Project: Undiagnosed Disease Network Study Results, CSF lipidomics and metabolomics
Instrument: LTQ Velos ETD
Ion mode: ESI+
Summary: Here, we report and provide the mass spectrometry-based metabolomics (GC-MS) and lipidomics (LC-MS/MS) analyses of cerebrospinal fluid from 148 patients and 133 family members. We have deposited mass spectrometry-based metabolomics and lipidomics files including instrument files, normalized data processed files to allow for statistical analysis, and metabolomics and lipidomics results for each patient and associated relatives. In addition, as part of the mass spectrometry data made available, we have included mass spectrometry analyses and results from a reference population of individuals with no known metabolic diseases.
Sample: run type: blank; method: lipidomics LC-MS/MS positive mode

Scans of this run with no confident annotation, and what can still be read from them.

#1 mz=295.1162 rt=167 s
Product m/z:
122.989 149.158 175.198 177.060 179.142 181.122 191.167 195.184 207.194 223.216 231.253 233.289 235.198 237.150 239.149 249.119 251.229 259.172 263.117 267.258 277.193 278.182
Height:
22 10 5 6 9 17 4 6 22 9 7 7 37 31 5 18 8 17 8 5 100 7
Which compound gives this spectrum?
Best ion formula, uncertain: C13H20NaO6+. This ion alone may not settle the call. Some main peaks are unassigned, so the spectrum may be mixed.

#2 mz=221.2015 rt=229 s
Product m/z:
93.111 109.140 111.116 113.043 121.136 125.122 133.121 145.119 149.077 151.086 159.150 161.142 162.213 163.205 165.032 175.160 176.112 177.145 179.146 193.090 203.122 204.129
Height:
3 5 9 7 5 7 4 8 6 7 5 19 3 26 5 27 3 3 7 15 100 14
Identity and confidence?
Neutral losses: C2H6O to 175.160. Fragments with one fitting formula: 111.116 C8H15+.

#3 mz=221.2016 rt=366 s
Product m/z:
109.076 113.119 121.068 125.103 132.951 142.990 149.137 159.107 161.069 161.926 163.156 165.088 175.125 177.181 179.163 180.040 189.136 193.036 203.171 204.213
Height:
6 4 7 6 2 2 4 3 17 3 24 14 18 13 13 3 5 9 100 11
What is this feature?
Fragments with one fitting formula: 109.076 C6H9N2+.

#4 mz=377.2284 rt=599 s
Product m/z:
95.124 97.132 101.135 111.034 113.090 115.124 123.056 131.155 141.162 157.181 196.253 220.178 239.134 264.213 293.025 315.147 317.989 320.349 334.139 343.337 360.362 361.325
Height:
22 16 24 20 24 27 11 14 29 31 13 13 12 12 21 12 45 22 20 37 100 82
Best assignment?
Fragments with one fitting formula: 131.155 C7H19N2+, 115.124 C6H15N2+.

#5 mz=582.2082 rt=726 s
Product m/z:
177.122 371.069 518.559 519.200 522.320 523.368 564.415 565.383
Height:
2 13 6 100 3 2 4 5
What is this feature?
Reads as siloxane background ion. A better scan would help confirm this. Confidence 0.93.

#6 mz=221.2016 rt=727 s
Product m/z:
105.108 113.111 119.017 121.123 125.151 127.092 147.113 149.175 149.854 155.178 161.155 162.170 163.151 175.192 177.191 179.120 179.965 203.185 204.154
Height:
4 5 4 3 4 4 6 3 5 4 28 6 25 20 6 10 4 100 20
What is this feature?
Fragments with one fitting formula: 161.155 C9H21O2+.

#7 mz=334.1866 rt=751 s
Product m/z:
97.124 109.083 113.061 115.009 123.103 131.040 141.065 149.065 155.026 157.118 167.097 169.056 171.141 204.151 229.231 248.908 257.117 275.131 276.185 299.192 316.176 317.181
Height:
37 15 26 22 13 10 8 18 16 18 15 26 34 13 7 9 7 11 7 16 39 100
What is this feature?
Neutral losses: H2O to 316.176. Fragments with one fitting formula: 113.061 C6H9O2+.

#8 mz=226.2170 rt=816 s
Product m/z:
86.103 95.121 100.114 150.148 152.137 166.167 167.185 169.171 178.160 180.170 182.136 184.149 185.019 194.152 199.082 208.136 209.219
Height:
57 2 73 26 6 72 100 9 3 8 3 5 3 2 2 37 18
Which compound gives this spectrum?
Fragments with one fitting formula: 169.171 C10H21N2+, 100.114 C6H14N+.

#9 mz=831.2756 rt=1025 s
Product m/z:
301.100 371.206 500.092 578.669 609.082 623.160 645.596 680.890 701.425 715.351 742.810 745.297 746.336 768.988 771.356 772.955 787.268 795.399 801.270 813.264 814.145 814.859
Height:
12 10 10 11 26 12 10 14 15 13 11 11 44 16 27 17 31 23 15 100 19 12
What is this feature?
Neutral losses: H2O to 813.264, CH2O to 801.270.

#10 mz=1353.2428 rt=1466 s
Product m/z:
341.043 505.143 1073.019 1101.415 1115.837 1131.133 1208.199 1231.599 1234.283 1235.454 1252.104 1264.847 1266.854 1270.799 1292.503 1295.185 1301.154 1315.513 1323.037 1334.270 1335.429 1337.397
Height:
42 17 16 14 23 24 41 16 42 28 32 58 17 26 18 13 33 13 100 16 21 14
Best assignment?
Best ion formula, uncertain: C82H166N3O10+. This ion alone may not settle the call.
